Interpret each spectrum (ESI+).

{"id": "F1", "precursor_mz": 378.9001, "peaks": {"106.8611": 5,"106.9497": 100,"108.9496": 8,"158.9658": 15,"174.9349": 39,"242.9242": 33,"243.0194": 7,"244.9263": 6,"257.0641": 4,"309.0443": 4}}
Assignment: Reads as inorganic or metal-containing ion. Retention time: 71 s.

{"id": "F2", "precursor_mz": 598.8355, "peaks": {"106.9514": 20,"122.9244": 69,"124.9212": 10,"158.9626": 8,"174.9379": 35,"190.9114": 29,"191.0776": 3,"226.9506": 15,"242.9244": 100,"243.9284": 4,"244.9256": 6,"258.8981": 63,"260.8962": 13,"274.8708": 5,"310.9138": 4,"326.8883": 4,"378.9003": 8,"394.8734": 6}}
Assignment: Reads as inorganic or metal-containing ion. Retention time: 77 s.

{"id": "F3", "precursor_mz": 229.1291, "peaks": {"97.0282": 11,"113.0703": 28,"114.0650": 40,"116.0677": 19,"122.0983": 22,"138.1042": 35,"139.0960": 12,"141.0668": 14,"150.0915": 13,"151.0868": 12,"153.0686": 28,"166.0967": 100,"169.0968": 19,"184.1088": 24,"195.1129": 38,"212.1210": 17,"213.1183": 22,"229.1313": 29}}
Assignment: Losses from the precursor: CH3NO to 184.1088. No formula scored well. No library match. Retention time: 84 s.

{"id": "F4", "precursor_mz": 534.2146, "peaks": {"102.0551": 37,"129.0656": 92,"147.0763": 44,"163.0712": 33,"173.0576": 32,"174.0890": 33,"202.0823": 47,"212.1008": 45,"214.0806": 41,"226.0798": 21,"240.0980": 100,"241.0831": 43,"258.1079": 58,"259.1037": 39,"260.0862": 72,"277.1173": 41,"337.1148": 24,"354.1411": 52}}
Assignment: Fragments with one fitting formula: 102.0551 C4H8NO2+. No formula scored well. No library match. Retention time: 94 s.

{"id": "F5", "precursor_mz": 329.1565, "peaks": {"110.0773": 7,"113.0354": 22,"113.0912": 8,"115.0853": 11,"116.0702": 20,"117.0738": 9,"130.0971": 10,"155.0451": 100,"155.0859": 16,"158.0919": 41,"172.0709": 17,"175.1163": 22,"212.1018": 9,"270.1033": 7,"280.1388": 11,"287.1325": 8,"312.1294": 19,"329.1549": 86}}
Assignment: Losses from the precursor: NH3 to 312.1294. Fragments with one fitting formula: 116.0702 C5H10NO2+, 115.0853 C5H11N2O+. No formula scored well. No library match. Retention time: 102 s.

{"id": "F6", "precursor_mz": 280.1388, "peaks": {"95.0869": [8, "C7H11+ (C4H11NO7 lost)"],"104.0527": 9,"112.0350": 8,"125.0690": 8,"150.0626": 13,"150.0876": 11,"155.0920": 8,"161.0705": 8,"167.1151": 12,"172.0966": [8, "C8H14NO3+ (C3H8O4 lost)"],"195.1109": 11,"198.1131": [11, "C10H16NO3+ (CH6O4 lost)"],"198.1730": 9,"216.1237": [100, "C10H18NO4+ (CH2O2 + H2O lost)"],"236.0987": 11,"244.1142": 37,"262.1284": [15, "C11H20NO6+ (H2O lost)"],"263.1319": 14}}
Assignment: Ion C11H22NO7+, likely [M+H]+ of C11H21NO7; structure open. This scan alone may not settle the call. Retention time: 135 s.
Structure candidates for C11H21NO7 [M+H]+, most likely first: CC(C)C(NCC(=O)C(O)C(O)C(O)CO)C(=O)O, p=20%; N-(1-Deoxy-1-fructosyl)valine, CC(C)C(NCC1(O)OC(CO)C(O)C1O)C(=O)O, p=18%; N-(1-deoxy-fructopyranos-1-yl)-valine betaine, CC(C)C(NCC1(O)OCC(O)C(O)C1O)C(=O)O, p=17%; CC(C)C(NC(C=O)C(O)C(O)C(O)CO)C(=O)O, p=7%; not listed, p=38%

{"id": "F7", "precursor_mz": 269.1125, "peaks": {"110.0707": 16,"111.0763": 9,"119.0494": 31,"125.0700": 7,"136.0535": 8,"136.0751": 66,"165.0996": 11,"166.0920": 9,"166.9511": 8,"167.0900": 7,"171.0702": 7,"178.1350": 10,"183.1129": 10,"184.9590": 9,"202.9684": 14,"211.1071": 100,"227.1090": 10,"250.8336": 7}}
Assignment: Losses from the precursor: C3H2O3 to 183.1129. Ranked ion formulas (unconfirmed): C12H17N2O5+, score 0.23. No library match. Retention time: 162 s.

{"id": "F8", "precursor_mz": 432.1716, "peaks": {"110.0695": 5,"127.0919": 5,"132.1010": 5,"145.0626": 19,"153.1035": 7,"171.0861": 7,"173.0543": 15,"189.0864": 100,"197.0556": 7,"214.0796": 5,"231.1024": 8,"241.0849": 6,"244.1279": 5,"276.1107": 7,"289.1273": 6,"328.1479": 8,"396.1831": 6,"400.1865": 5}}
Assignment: No formula scored well. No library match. Retention time: 189 s.

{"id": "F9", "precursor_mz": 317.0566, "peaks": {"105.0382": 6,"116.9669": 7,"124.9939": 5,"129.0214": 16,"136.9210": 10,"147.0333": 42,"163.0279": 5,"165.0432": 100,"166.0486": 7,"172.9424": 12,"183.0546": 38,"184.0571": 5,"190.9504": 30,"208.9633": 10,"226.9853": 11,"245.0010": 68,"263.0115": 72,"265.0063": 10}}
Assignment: Reads as metal adduct ion. Retention time: 239 s.

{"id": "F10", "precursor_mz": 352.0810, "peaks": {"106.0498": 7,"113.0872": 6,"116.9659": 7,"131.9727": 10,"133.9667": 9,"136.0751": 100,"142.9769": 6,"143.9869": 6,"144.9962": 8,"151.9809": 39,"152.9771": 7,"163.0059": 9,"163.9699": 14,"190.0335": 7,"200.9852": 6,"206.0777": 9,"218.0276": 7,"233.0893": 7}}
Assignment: Ranked ion formulas (unconfirmed): C11H18N3O8S+, score 0.14. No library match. Retention time: 241 s.

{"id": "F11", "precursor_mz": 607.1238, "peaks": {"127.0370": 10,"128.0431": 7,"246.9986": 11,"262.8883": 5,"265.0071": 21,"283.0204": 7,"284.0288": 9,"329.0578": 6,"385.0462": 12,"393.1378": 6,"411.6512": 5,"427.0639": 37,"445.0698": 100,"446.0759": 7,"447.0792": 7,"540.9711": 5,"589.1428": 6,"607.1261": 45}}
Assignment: Losses from the precursor: C6H10O5 to 445.0698, C6H12O6 to 427.0639. No formula scored well. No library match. Retention time: 332 s.

{"id": "F12", "precursor_mz": 268.1045, "peaks": {"107.0893": 8,"119.0319": 7,"124.0097": 6,"136.0231": 5,"136.0632": 100,"137.0628": 16,"149.0449": [6, "C6H5N4O+ (C4H9NO3 lost)"],"154.0262": 5,"188.0335": 6,"189.0511": 6,"190.9570": 14,"205.0585": 5,"208.9623": 5,"236.1442": 6,"250.9468": 5}}
Assignment: Ion C10H14N5O4+, likely [M+H]+ of C10H13N5O4; structure open. Retention time: 367 s.
Structure candidates for C10H13N5O4 [M+H]+, most likely first: Adenosine, Nc1ncnc2c1ncn2C1OC(CO)C(O)C1O, p=16%; not listed, p=84%

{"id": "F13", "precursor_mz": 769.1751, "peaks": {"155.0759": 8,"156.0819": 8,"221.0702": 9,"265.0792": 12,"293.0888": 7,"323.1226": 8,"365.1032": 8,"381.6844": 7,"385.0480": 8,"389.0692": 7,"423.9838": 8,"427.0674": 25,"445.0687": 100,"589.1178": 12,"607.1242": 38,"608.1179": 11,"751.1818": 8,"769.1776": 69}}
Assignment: Losses from the precursor: C6H10O5 to 607.1242, C12H20O10 to 445.0687. No formula scored well. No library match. Retention time: 390 s.

{"id": "F14", "precursor_mz": 166.0856, "peaks": {"96.9457": 10,"102.0030": 6,"103.0522": 54,"104.0618": 9,"107.0486": [9, "C7H7O+ (C2H5NO lost)"],"118.0664": [6, "C8H8N+ (CH4O2 lost)"],"120.0816": [100, "C8H10N+ (CH2O2 lost)"],"121.0751": 6,"121.0890": 7,"133.0258": 6,"135.0934": 5,"151.0210": 5,"151.9743": 6}}
Assignment: Ion C9H12NO2+, likely [M+H]+ of C9H11NO2; structure open. This scan alone may not settle the call. Retention time: 460 s.
Structure candidates for C9H11NO2 [M+H]+, most likely first: Phenylalanine, NC(Cc1ccccc1)C(=O)O, p=24%; not listed, p=76%

{"id": "F15", "precursor_mz": 211.1074, "peaks": {"95.9785": 4,"97.0781": 5,"98.0615": [10, "C5H8NO+ (C5H7NO2 lost)"],"110.0208": 5,"114.0548": [73, "C5H8NO2+ (C5H7NO lost)"],"121.0770": [8, "C7H9N2+ (C3H6O3 lost)"],"123.0789": [5, "C8H11O+ (C2H4N2O2 lost)"],"125.0702": [72, "C6H9N2O+ (C4H6O2 lost)"],"137.1080": [10, "C8H13N2+ (C2H2O3 lost)"],"146.0564": 8,"149.0627": 6,"149.1099": 7,"153.0671": [8, "C7H9N2O2+ (C3H6O lost)"],"165.0984": 8,"166.9428": 5,"167.1192": [7, "C9H15N2O+ (CO2 lost)"],"195.0745": [10, "C9H11N2O3+ (CH4 lost)"],"211.1066": [100, "C10H15N2O3+ precursor"]}}
Assignment: Tentative composition C10H15N2O3+. Retention time: 498 s.

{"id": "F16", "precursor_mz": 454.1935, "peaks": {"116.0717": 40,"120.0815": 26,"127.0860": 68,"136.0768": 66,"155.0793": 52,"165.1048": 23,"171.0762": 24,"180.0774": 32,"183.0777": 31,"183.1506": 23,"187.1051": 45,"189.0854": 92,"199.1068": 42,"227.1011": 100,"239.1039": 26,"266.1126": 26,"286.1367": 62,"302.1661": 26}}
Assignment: Fragments with one fitting formula: 116.0717 C5H10NO2+. No formula scored well. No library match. Retention time: 503 s.

{"id": "F17", "precursor_mz": 235.1084, "peaks": {"103.0533": [14, "C8H7+ (C4H8N2O3 lost)"],"105.0648": [11, "C3H9N2O2+ (C9H6O lost)"],"113.0360": [21, "C4H5N2O2+ (C8H10O lost)"],"117.0668": [9, "C4H9N2O2+ (C8H6O lost)"],"120.0804": [100, "C8H10N+ (C4H5NO3 lost)"],"121.0801": 12,"123.0938": 16,"132.0861": 13,"135.1062": 8,"137.0470": 8,"138.0890": 10,"144.0777": 13,"156.0846": 15,"160.0739": [11, "C10H10NO+ (C2H5NO2 lost)"],"162.0890": 22,"187.0876": [12, "C11H11N2O+ (CH4O2 lost)"],"190.0684": 9,"207.1126": [12, "C11H15N2O2+ (CO lost)"]}}
Assignment: Ion C12H15N2O3+, likely [M+H]+ of C12H14N2O3; structure open. Retention time: 522 s.
Structure candidates for C12H14N2O3 [M+H]+, most likely first: CYCLO(-PHE-SER), O=C1NC(Cc2ccccc2)C(=O)NC1CO, p=13%; not listed, p=87%

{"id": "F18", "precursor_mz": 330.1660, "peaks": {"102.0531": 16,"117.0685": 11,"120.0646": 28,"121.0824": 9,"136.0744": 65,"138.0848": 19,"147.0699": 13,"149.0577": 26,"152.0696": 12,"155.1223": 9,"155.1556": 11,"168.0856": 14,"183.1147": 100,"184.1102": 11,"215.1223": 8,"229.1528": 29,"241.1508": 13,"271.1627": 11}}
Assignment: Losses from the precursor: C6H10O4 to 184.1102. Fragments with one fitting formula: 155.1556 C9H19N2+, 120.0646 C4H10NO3+, 102.0531 C4H8NO2+. No formula scored well. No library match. Retention time: 524 s.

{"id": "F19", "precursor_mz": 261.1246, "peaks": {"98.0624": 13,"107.0503": [100, "C7H7O+ (C7H10N2O2 lost)"],"113.0720": [32, "C5H9N2O+ (C9H8O2 lost)"],"119.0463": [11, "C3H7N2O3+ (C11H10 lost)"],"120.0817": [69, "C8H10N+ (C6H7NO3 lost)"],"121.0872": 17,"131.0495": [19, "C9H7O+ (C5H10N2O2 lost)"],"136.0754": [50, "C8H10NO+ (C6H7NO2 lost)"],"148.0741": [11, "C9H10NO+ (C5H7NO2 lost)"],"154.0735": 38,"155.0757": 36,"167.0842": [10, "C13H11+ (CH6N2O3 lost)"],"170.0669": 55,"170.0959": [13, "C12H12N+ (C2H5NO3 lost)"],"188.1081": [31, "C12H14NO+ (C2H3NO2 lost)"],"215.1142": 16,"233.1305": [17, "C13H17N2O2+ (CO lost)"],"261.1247": [41, "C14H17N2O3+ precursor"]}}
Assignment: [M+H]+ of C14H16N2O3; a weak lead is cyclo(tyrosyl-prolyl), O=C1NC(Cc2ccc(O)cc2)C(=O)N2CCCC12 or something close to it. Retention time: 525 s.
Structure candidates for C14H16N2O3 [M+H]+, most likely first: cyclo(tyrosyl-prolyl), O=C1NC(Cc2ccc(O)cc2)C(=O)N2CCCC12, p=61%; cyclo(-L-Phe-D-6-Hyp), O=C1C(Cc2ccccc2)N=C(O)C2(O)CCCN12, p=23%; cyclo(Phe-4-Hyp), O=C1C(Cc2ccccc2)N=C(O)C2CC(O)CN12, p=8%; not listed, p=8%

{"id": "F20", "precursor_mz": 453.2728, "peaks": {"120.0760": 3,"132.1035": [5, "C6H14NO2+"],"154.0798": 2,"183.1449": 6,"195.1453": 2,"197.1299": [15, "C10H17N2O2+"],"198.1309": 4,"199.1116": 2,"208.0461": 4,"209.0905": 2,"211.1437": [100, "C11H19N2O2+"],"212.1479": 13,"217.1361": 3,"235.0664": 2,"243.1316": 12,"244.1340": 3,"245.1281": [25, "C14H17N2O2+"],"246.1232": 2}}
Assignment: Tentative composition C22H37N4O6+. Retention time: 551 s.

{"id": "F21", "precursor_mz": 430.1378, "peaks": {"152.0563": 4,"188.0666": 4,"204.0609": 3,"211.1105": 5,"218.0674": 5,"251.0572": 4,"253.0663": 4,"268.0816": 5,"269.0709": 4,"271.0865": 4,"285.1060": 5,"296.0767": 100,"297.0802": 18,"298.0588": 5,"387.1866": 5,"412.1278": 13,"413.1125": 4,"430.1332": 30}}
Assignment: Losses from the precursor: H2O to 412.1278. Ranked ion formulas (unconfirmed): C22H21N3NaO5+, score 0.38; C18H24NO11+, score 0.28; C24H20N3O5+, score 0.17. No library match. Retention time: 579 s.

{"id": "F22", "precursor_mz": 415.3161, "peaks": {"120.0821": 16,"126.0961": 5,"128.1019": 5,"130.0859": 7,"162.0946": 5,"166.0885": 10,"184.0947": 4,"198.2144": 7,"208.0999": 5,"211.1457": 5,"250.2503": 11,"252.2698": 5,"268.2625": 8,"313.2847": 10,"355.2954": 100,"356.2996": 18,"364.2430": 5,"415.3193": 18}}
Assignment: Losses from the precursor: C2H4O2 to 355.2954. Ranked ion formulas (unconfirmed): C22H43N2O5+, score 0.20. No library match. Retention time: 586 s.

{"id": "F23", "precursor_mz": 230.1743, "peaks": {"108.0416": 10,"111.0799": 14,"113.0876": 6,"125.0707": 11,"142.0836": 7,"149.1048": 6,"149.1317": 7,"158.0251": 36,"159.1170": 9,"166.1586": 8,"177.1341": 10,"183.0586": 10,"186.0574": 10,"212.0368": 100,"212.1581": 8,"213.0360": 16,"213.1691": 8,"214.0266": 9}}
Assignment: Tentative composition C12H24NO3+. Much of the strong signal is not assigned to this ion. Retention time: 587 s.

{"id": "F24", "precursor_mz": 325.3206, "peaks": {"109.1019": [8, "C8H13+"],"120.0805": [29, "C8H10N+"],"122.0822": 8,"137.0218": 8,"144.0711": 7,"149.0955": [7, "C10H13O+ (C10H28N2 lost)"],"155.0592": 8,"164.9996": 7,"166.0861": 7,"178.1265": 7,"237.2232": [19, "C16H29O+ (C4H12N2 lost)"],"278.7035": 7,"291.7365": 7,"302.1549": 8,"308.2956": [100, "C20H38NO+ (NH3 lost)"],"309.3012": 11,"310.3051": 8,"325.3194": [29, "C20H41N2O+ precursor"]}}
Assignment: Ion C20H41N2O+, likely [M+H]+ of C20H40N2O; structure open. Retention time: 595 s.

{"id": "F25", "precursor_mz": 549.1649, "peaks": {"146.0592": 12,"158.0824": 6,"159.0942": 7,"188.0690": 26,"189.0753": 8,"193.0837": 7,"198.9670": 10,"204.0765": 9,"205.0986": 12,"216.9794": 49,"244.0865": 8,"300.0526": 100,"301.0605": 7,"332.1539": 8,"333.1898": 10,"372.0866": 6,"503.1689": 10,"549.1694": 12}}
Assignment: Ranked ion formulas (unconfirmed): C24H29N4O9S+, score 0.12. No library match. Retention time: 604 s.

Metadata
Source given for the study: Colostethus panamansis
Instrument: maXis
Study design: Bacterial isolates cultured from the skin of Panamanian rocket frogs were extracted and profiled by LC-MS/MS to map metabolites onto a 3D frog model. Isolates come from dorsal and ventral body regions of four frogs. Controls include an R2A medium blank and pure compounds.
Sample: extract: ethyl acetate; medium: R2A broth; setting: dorsal skin
Study: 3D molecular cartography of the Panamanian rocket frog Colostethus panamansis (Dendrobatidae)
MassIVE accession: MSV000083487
